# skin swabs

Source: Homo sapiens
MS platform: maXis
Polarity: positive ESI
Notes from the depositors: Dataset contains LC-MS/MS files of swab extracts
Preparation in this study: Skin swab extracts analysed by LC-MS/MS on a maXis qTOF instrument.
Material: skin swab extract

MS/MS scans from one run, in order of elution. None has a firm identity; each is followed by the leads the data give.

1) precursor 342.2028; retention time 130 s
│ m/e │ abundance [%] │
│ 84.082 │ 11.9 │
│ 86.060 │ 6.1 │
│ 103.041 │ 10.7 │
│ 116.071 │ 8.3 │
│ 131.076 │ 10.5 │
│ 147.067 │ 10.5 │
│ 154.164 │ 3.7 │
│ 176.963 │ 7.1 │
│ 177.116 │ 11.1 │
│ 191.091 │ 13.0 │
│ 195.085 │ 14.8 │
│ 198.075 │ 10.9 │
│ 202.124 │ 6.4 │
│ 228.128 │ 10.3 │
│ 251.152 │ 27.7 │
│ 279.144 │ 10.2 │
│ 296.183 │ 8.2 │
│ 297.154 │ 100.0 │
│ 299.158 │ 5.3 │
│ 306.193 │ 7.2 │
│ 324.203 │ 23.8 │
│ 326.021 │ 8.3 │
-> Small ions: 116.071 C5H10NO2+, 86.060 C4H8NO+, 84.082 C5H10N+. No formula scored well. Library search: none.

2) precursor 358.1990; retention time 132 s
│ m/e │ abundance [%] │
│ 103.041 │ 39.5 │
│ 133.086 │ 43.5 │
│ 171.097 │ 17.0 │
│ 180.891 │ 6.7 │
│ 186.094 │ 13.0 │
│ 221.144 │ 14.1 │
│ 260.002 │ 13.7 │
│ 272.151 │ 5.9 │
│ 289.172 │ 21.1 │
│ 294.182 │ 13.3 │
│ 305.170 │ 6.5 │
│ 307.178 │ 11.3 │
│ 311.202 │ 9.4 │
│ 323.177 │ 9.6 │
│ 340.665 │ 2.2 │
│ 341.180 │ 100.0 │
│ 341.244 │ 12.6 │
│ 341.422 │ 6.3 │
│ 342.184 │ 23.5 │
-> Best ion formula, uncertain: C21H28NO4+. A better scan would help confirm this. Some main peaks are unassigned, so the spectrum may be mixed.

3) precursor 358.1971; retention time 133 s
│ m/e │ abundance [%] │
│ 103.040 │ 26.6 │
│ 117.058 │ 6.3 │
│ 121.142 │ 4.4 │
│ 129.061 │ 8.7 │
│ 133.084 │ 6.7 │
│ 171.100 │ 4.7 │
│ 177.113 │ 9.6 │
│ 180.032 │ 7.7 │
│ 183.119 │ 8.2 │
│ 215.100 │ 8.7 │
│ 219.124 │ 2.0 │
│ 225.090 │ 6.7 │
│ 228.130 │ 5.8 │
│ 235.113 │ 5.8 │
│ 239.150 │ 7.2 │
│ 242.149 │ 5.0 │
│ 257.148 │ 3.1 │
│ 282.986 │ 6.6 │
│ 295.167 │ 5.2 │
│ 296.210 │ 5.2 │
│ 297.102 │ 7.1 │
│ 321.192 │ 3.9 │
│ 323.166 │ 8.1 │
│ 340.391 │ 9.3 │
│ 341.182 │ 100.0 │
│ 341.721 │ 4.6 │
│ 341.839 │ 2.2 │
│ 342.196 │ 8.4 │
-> Best ion formula, uncertain: C21H28NO4+. A better scan would help confirm this. Some main peaks are unassigned, so the spectrum may be mixed.

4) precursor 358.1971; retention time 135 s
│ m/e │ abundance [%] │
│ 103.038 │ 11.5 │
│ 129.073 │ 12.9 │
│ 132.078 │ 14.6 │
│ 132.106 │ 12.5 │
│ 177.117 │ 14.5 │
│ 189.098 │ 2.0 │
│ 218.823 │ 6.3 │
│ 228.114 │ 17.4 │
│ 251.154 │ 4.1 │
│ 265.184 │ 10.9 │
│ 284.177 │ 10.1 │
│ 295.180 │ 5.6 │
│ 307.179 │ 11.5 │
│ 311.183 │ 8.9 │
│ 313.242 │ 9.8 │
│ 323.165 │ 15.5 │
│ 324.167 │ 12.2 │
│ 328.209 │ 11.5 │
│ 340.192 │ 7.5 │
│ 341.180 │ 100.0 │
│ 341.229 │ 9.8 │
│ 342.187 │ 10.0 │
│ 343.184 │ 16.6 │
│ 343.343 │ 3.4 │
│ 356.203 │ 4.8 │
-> Best ion formula, uncertain: C21H28NO4+. A better scan would help confirm this. Some main peaks are unassigned, so the spectrum may be mixed.

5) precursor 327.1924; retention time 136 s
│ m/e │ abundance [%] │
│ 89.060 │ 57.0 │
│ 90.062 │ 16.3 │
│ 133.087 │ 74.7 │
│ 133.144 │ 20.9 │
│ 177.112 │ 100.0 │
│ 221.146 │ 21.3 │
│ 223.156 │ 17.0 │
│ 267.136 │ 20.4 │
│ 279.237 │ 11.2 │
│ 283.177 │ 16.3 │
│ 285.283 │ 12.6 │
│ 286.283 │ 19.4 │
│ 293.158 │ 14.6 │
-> Best ion formula, uncertain: C21H27O3+. This spectrum alone may not be enough to confirm it.

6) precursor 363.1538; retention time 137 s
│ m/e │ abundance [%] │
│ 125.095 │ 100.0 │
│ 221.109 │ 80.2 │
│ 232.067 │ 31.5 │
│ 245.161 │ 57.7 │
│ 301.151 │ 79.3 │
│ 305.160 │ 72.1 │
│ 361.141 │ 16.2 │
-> Ranked ion formulas (unconfirmed): C18H23N2O6+ 0.38. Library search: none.

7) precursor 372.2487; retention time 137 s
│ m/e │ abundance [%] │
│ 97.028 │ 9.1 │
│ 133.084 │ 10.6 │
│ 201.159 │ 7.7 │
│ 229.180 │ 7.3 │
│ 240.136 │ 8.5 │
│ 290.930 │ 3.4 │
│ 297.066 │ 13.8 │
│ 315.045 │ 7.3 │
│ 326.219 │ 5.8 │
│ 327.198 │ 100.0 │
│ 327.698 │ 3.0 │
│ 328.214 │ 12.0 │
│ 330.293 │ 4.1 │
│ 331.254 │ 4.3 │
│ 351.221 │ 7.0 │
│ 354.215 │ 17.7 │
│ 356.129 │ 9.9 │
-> Ranked ion formulas (unconfirmed): C23H34NO3+ 0.11. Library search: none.

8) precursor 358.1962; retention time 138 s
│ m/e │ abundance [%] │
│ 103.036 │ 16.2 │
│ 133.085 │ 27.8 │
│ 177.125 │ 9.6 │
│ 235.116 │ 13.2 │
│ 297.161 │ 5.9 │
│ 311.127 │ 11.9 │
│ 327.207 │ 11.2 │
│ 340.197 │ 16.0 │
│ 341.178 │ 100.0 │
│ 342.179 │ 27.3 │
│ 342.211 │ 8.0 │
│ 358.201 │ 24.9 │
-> Best ion formula, uncertain: C16H28N3O6+. Another ion of the same compound would help confirm this. Some main peaks are unassigned, so the spectrum may be mixed.

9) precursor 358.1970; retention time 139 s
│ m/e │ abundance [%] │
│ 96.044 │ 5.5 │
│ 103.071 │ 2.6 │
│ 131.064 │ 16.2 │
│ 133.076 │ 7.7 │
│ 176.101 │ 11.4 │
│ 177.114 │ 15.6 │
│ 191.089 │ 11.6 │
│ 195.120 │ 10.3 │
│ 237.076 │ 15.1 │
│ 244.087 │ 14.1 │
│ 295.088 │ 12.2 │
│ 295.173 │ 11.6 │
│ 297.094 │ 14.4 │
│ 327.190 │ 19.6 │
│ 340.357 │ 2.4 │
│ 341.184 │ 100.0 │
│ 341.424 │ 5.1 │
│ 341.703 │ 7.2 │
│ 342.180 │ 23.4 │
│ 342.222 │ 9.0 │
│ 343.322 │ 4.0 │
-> Best ion formula, uncertain: C21H28NO4+. A better scan would help confirm this. Some main peaks are unassigned, so the spectrum may be mixed.

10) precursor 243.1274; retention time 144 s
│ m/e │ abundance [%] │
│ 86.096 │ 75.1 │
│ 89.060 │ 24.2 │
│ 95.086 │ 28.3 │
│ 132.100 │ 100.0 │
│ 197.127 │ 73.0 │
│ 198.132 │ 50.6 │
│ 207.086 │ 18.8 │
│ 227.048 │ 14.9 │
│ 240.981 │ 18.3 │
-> Small ions: 95.086 C7H11+, 86.096 C5H12N+. Possible markers: 86.096 (leucine or isoleucine immonium). No formula scored well. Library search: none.

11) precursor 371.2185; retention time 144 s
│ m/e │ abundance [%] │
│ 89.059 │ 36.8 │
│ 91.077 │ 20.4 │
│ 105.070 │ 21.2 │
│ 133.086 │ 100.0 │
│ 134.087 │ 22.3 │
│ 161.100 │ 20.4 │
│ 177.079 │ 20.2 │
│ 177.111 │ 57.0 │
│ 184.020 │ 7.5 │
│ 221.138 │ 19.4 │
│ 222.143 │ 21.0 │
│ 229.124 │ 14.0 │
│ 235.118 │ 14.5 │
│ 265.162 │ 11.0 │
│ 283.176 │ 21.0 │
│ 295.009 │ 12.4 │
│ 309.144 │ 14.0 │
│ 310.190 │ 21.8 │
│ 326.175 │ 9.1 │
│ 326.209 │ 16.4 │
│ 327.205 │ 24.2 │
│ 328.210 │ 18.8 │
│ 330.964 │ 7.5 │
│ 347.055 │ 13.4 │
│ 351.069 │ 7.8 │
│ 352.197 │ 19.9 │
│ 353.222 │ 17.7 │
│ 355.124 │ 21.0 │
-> Neutral losses: HNCO to 328.210. Small ions: 89.059 C4H9O2+. Possible markers: 89.059 (polyethylene glycol unit). No formula scored well. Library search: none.

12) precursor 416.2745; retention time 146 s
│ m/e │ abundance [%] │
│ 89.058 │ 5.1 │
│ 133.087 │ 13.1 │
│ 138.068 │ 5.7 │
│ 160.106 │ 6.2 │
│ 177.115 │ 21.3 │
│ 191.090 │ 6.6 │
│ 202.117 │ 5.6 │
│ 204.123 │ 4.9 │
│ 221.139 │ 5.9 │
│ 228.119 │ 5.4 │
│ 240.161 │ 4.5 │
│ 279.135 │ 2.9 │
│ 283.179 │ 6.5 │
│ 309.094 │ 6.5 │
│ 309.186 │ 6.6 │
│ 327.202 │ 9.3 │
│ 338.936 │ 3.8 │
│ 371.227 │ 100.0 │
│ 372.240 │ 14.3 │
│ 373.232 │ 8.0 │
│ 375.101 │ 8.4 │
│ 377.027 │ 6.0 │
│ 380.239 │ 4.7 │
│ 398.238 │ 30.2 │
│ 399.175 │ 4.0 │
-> Small ions: 160.106 C6H14N3O2+, 89.058 C4H9O2+. No formula scored well. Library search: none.

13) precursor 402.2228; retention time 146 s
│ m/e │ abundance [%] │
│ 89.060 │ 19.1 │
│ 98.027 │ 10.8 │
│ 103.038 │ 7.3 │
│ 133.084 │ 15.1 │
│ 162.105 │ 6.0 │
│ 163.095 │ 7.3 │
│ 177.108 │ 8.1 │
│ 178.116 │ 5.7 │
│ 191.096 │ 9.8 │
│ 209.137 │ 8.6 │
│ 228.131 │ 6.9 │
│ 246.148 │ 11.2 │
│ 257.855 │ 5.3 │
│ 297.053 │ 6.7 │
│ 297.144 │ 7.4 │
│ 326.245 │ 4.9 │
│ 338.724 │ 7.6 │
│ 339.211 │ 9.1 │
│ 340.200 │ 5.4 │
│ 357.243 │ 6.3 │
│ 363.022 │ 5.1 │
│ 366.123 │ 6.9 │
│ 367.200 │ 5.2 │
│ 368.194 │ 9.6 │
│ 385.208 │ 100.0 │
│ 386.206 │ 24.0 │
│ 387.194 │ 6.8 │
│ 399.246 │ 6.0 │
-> Small ions: 103.038 C4H7O3+, 89.060 C4H9O2+. Possible markers: 89.060 (polyethylene glycol unit). No formula scored well. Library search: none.

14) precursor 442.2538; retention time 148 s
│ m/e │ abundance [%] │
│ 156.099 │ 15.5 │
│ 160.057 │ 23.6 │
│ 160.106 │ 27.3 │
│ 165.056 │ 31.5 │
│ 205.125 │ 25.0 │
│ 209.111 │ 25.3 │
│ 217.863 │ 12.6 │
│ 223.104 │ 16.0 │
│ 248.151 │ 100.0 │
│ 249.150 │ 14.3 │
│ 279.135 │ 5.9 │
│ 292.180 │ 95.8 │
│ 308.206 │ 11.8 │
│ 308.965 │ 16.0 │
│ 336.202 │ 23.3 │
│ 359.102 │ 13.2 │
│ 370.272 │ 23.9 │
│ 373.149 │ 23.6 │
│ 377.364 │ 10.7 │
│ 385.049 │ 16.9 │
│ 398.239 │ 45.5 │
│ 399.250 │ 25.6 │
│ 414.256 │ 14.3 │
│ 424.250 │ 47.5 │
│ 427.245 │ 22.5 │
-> Neutral losses: CO to 414.256, HNCO to 399.250. No formula scored well. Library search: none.

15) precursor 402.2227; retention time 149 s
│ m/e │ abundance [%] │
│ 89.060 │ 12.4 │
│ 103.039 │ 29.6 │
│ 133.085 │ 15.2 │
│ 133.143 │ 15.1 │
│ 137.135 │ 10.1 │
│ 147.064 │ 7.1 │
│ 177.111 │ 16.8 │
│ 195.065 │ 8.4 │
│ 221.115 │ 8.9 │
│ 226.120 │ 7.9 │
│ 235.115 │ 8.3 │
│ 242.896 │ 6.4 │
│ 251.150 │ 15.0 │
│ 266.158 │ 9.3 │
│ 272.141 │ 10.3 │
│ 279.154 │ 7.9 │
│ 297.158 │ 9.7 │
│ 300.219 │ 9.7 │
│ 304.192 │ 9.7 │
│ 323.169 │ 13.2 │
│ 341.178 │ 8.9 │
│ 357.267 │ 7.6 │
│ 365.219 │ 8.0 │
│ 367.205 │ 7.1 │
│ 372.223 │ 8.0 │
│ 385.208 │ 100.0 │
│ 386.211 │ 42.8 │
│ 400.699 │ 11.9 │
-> Small ions: 133.143 C5H17N4+, 89.060 C4H9O2+. No formula scored well. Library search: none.

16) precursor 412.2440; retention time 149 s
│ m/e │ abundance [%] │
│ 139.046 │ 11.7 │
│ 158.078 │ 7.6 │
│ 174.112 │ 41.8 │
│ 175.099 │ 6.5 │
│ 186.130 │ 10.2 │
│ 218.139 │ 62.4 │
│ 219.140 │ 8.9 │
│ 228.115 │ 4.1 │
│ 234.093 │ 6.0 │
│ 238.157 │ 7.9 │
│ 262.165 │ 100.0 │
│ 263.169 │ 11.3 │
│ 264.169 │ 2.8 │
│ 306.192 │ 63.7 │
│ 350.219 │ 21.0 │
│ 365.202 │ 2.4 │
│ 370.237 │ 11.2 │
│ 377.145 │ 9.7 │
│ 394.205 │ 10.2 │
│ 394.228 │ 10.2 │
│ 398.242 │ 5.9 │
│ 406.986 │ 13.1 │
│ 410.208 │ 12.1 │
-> Neutral losses: C2H2O to 370.237. Ranked ion formulas (unconfirmed): C20H34N3O6+ 0.09. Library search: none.

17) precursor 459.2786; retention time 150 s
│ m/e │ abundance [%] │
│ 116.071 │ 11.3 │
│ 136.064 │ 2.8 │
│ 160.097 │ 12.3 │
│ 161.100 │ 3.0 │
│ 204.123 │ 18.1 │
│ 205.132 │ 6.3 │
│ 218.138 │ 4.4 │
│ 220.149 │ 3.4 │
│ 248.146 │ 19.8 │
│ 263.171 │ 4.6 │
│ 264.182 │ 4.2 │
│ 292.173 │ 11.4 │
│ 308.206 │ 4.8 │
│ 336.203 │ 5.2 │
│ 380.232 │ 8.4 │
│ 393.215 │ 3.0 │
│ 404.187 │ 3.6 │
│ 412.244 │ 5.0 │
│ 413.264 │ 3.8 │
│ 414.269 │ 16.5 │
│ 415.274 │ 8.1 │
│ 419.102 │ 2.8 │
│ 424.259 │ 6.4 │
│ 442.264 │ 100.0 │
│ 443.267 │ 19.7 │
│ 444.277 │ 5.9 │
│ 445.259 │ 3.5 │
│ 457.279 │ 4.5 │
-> Best ion formula, uncertain: C20H43O11+. A better scan would help confirm this. Some main peaks are unassigned, so the spectrum may be mixed.

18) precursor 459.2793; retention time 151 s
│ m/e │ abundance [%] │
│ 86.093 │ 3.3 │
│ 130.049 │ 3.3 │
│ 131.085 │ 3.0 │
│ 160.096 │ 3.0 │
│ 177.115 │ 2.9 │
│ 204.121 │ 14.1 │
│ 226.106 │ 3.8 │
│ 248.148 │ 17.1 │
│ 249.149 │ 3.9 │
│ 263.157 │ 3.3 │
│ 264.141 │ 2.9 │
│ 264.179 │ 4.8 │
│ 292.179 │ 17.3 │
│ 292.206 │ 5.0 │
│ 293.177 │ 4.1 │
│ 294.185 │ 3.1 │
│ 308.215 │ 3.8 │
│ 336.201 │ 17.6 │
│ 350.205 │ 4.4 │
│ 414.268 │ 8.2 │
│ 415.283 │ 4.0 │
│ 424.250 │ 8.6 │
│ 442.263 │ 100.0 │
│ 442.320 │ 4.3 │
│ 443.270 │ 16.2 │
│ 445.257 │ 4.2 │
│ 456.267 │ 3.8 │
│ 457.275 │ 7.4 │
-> Best ion formula, uncertain: C20H43O11+. A better scan would help confirm this. Some main peaks are unassigned, so the spectrum may be mixed.

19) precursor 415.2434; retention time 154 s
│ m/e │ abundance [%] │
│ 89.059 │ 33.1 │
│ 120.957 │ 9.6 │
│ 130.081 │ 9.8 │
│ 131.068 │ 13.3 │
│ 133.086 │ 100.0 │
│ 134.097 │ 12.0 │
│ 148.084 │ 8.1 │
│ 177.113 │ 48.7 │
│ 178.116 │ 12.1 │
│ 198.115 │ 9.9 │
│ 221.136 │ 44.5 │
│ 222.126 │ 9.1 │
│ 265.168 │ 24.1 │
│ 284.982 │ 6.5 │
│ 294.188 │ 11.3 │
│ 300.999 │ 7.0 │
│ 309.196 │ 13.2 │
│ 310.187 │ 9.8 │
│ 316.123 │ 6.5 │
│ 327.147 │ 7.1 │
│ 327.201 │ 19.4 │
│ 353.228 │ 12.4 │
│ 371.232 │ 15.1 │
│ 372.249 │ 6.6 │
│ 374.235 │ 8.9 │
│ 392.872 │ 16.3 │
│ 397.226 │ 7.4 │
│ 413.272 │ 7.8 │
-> Small ions: 89.059 C4H9O2+. Possible markers: 89.059 (polyethylene glycol unit). Ranked ion formulas (unconfirmed): C20H35N2O7+ 0.17. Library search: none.
